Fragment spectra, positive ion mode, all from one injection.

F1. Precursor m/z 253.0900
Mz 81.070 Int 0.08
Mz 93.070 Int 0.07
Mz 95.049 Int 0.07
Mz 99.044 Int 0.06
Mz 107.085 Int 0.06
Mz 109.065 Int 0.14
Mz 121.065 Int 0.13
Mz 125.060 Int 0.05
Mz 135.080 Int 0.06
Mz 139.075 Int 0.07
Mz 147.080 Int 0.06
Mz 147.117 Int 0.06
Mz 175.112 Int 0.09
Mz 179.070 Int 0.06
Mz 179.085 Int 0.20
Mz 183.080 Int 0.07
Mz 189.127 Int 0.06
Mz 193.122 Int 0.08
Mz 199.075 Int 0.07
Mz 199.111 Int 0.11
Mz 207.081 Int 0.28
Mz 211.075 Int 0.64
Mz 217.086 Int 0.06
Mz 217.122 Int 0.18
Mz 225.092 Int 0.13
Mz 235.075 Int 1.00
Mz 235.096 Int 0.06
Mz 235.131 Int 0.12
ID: Low-mass fragments fit 139.075 C8H11O2+, 121.065 C8H9O+, 109.065 C7H9O+, 95.049 C6H7O+, 81.070 C6H9+. tR 2.9 min.

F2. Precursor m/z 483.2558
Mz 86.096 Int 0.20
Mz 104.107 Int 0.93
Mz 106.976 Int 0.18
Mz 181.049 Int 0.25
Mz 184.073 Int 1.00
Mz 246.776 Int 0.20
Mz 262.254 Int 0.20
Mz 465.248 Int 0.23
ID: Low-mass fragments fit 104.107 C5H14NO+, 86.096 C5H12N+. Often a marker: 104.107 (choline); isomers are possible. tR 2.9 min.

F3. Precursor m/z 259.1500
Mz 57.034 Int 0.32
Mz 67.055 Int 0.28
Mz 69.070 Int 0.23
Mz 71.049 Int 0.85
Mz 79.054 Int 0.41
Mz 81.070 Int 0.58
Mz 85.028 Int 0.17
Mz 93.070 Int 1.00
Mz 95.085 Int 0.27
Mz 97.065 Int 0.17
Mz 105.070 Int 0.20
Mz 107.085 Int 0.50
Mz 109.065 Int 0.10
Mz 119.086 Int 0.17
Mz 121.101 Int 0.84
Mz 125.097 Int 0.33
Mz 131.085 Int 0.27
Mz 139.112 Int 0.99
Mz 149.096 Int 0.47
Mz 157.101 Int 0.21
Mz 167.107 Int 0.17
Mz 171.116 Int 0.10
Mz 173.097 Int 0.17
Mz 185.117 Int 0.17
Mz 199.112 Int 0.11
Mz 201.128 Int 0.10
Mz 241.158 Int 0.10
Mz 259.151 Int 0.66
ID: Low-mass fragments fit 107.085 C8H11+, 93.070 C7H9+, 81.070 C6H9+, 79.054 C6H7+, 57.034 C3H5O+. tR 2.9 min.

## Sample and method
Organism: Homo sapiens
MS platform: Q Exactive
Run details: material: stool; treatment: sleep restriction/sleep loss; method: C18 reverse phase, positive mode, Q Exactive; extract: ethanol-water (9:1); time: visit 1
Data set: ONR Primary - Stool
